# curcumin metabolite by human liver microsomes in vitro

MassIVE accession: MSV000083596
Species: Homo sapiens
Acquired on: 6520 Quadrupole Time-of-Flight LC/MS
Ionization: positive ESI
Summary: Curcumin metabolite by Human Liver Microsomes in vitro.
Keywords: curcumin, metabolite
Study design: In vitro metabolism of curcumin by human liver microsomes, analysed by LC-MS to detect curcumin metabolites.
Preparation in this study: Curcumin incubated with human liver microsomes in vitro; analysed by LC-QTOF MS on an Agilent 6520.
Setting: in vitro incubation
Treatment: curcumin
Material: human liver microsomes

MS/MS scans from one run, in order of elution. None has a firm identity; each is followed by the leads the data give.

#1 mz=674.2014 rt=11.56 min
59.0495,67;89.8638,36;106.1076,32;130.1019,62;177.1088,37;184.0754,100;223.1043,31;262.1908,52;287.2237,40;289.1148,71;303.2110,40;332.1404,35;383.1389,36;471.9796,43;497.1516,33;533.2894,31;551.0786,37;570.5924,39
By mass alone: 59.0495 C3H7O+.

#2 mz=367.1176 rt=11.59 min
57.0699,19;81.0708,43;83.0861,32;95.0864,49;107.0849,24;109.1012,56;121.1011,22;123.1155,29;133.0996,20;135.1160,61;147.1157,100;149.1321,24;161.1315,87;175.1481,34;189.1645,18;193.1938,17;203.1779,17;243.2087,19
By mass alone: 161.1315 C12H17+, 149.1321 C11H17+, 147.1157 C11H15+, 135.1160 C10H15+, 121.1011 C9H13+, 109.1012 C8H13+, 107.0849 C8H11+, 83.0861 C6H11+, 57.0699 C4H9+. Tentative formulas, best first: C21H19O6+ 0.44.

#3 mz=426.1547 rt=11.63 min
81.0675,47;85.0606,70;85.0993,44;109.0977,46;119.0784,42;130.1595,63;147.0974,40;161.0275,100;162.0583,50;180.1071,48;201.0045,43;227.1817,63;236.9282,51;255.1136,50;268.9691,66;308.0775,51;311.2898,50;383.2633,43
By mass alone: 130.1595 C8H20N+.

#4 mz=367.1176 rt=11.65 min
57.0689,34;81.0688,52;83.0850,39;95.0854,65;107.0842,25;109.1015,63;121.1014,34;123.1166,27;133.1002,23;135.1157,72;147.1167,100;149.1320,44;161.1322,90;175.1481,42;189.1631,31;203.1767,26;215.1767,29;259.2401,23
Tentative formulas, best first: C21H19O6+ 0.60; C22H23OS2+ 0.13; C14H24O9P+ 0.11. If C21H19O6+: assigned ions: 133.1002 C10H13+, 121.1014 C9H13+, 95.0854 C7H11+, 83.0850 C6H11+, 81.0688 C6H9+, 57.0689 C4H9+.

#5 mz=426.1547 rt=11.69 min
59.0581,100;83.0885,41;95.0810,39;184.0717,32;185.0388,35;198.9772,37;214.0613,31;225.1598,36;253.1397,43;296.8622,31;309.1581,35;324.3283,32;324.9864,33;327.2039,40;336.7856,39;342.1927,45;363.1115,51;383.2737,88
Unknown.

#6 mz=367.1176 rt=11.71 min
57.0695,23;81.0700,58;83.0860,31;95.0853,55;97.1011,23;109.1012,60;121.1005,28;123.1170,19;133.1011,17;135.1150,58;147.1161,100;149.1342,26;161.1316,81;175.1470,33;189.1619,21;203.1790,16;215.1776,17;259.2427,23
By mass alone: 161.1316 C12H17+, 147.1161 C11H15+, 133.1011 C10H13+, 123.1170 C9H15+, 121.1005 C9H13+, 109.1012 C8H13+, 97.1011 C7H13+, 95.0853 C7H11+, 83.0860 C6H11+, 81.0700 C6H9+, 57.0695 C4H9+.

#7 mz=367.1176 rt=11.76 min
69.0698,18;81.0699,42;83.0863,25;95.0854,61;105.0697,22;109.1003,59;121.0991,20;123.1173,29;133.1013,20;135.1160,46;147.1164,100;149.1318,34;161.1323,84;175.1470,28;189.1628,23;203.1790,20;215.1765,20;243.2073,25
Tentative formulas, best first: C21H19O6+ 0.66. If C21H19O6+: main product ions: 133.1013 C10H13+, 105.0697 C8H9+, 95.0854 C7H11+, 81.0699 C6H9+, 69.0698 C5H9+.

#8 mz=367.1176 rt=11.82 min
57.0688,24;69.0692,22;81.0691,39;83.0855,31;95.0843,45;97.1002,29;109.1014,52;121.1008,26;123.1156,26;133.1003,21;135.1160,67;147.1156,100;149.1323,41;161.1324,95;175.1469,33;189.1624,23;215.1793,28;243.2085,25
Tentative formulas, best first: C21H19O6+ 0.74; C14H24O9P+ 0.08. If C21H19O6+: fragments: 133.1003 C10H13+, 121.1008 C9H13+, 95.0843 C7H11+, 83.0855 C6H11+, 81.0691 C6H9+, 69.0692 C5H9+, 57.0688 C4H9+.

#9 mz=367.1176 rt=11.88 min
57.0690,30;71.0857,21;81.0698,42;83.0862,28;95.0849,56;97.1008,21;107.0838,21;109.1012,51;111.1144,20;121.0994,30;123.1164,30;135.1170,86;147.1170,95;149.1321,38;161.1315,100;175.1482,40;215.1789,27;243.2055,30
Tentative formulas, best first: C21H19O6+ 0.59. If C21H19O6+: main product ions: 95.0849 C7H11+, 83.0862 C6H11+, 81.0698 C6H9+, 71.0857 C5H11+, 57.0690 C4H9+.

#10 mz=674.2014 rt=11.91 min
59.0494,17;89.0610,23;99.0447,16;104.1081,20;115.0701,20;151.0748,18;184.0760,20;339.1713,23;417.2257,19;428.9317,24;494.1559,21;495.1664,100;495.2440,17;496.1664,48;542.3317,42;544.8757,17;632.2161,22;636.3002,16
By mass alone: 99.0447 C5H7O2+, 59.0494 C3H7O+.

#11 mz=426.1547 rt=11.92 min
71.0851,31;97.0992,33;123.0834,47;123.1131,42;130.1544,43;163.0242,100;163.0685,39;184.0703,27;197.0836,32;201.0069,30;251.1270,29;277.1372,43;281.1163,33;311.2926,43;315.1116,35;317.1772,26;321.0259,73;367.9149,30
By mass alone: 71.0851 C5H11+.

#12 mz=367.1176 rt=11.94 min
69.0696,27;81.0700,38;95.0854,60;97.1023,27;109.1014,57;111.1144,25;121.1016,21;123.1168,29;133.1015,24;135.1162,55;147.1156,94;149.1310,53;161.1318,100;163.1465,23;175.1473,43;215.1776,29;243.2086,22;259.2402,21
Tentative formulas, best first: C21H19O6+ 0.60. If C21H19O6+: peaks explained: 133.1015 C10H13+, 121.1016 C9H13+, 95.0854 C7H11+, 81.0700 C6H9+, 69.0696 C5H9+.

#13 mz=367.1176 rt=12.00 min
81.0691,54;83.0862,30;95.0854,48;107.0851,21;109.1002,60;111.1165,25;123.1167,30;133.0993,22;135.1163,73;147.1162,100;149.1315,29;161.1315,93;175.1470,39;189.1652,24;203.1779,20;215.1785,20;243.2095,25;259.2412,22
Tentative formulas, best first: C21H19O6+ 0.60. If C21H19O6+: fragment formulas: 107.0851 C8H11+, 95.0854 C7H11+, 83.0862 C6H11+, 81.0691 C6H9+.

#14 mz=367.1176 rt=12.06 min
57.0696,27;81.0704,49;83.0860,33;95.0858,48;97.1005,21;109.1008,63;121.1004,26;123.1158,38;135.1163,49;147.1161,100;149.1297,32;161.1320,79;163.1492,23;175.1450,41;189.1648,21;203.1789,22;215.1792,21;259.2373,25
By mass alone: 161.1320 C12H17+, 147.1161 C11H15+, 135.1163 C10H15+, 123.1158 C9H15+, 121.1004 C9H13+, 109.1008 C8H13+, 97.1005 C7H13+, 95.0858 C7H11+, 83.0860 C6H11+, 81.0704 C6H9+, 57.0696 C4H9+.

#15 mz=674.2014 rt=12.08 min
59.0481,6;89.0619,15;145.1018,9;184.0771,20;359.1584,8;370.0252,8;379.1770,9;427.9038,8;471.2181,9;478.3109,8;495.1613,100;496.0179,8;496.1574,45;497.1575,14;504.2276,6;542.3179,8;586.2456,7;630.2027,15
By mass alone: 145.1018 C11H13+, 59.0481 C3H7O+.

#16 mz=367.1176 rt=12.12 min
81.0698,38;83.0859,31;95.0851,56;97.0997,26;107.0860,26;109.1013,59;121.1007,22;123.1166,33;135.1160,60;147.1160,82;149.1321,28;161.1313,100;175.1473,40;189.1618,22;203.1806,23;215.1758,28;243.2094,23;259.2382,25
Tentative formulas, best first: C21H19O6+ 0.65; C14H24O9P+ 0.12; C13H23N2O8S+ 0.08. If C21H19O6+: fragments: 121.1007 C9H13+, 107.0860 C8H11+, 95.0851 C7H11+, 83.0859 C6H11+, 81.0698 C6H9+.

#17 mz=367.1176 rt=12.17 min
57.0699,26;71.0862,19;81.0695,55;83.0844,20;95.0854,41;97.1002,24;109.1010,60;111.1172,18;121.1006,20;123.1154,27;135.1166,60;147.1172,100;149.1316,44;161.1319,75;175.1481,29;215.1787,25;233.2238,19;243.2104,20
Tentative formulas, best first: C21H19O6+ 0.71. If C21H19O6+: peaks explained: 121.1006 C9H13+, 95.0854 C7H11+, 83.0844 C6H11+, 81.0695 C6H9+, 71.0862 C5H11+, 57.0699 C4H9+.

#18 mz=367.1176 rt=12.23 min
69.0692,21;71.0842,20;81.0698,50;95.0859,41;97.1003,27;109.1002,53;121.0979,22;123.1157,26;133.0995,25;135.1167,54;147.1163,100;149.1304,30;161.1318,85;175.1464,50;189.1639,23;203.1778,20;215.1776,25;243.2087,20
By mass alone: 161.1318 C12H17+, 147.1163 C11H15+, 135.1167 C10H15+, 123.1157 C9H15+, 109.1002 C8H13+, 97.1003 C7H13+, 95.0859 C7H11+, 81.0698 C6H9+, 69.0692 C5H9+.

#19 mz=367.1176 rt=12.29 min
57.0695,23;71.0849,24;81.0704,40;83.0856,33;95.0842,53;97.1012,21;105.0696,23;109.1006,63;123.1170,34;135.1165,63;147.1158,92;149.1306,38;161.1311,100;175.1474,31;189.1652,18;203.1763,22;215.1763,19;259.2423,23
Tentative formulas, best first: C21H19O6+ 0.55. If C21H19O6+: fragment formulas: 105.0696 C8H9+, 83.0856 C6H11+, 81.0704 C6H9+, 71.0849 C5H11+, 57.0695 C4H9+.

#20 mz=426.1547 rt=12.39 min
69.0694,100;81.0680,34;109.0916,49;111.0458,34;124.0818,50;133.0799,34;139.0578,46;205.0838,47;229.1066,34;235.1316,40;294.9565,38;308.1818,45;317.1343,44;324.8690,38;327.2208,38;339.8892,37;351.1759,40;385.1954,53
By mass alone: 69.0694 C5H9+.

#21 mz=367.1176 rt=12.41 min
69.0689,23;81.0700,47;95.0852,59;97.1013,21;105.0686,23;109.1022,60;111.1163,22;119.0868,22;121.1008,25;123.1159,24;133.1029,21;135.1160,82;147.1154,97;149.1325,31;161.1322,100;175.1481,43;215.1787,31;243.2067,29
By mass alone: 161.1322 C12H17+, 149.1325 C11H17+, 135.1160 C10H15+, 123.1159 C9H15+, 121.1008 C9H13+, 111.1163 C8H15+, 97.1013 C7H13+, 95.0852 C7H11+, 81.0700 C6H9+, 69.0689 C5H9+.

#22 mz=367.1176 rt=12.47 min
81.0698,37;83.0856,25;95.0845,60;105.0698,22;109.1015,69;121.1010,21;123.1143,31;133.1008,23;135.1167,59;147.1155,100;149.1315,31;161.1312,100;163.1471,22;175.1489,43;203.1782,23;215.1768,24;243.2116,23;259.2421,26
By mass alone: 163.1471 C12H19+, 161.1312 C12H17+, 149.1315 C11H17+, 135.1167 C10H15+, 133.1008 C10H13+, 121.1010 C9H13+, 109.1015 C8H13+, 105.0698 C8H9+, 95.0845 C7H11+, 83.0856 C6H11+, 81.0698 C6H9+.

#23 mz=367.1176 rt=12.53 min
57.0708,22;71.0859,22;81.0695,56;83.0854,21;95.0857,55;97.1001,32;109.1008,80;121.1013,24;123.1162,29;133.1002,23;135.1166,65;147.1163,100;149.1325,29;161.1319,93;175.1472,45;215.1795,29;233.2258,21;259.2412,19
Tentative formulas, best first: C21H19O6+ 0.70. If C21H19O6+: assigned ions: 133.1002 C10H13+, 121.1013 C9H13+, 95.0857 C7H11+, 83.0854 C6H11+, 81.0695 C6H9+, 71.0859 C5H11+.

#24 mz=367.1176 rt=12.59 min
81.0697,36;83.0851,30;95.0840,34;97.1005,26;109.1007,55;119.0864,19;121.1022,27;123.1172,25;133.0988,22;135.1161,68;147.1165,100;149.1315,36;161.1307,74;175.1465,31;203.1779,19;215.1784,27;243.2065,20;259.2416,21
By mass alone: 149.1315 C11H17+, 147.1165 C11H15+, 135.1161 C10H15+, 123.1172 C9H15+, 109.1007 C8H13+, 97.1005 C7H13+, 83.0851 C6H11+, 81.0697 C6H9+.

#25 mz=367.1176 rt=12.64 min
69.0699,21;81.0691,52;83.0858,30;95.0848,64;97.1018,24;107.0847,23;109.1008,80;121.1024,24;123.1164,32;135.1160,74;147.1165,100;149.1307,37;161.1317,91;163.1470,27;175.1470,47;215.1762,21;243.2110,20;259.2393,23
Tentative formulas, best first: C21H19O6+ 0.67. If C21H19O6+: fragments: 107.0847 C8H11+, 95.0848 C7H11+, 83.0858 C6H11+, 81.0691 C6H9+, 69.0699 C5H9+.
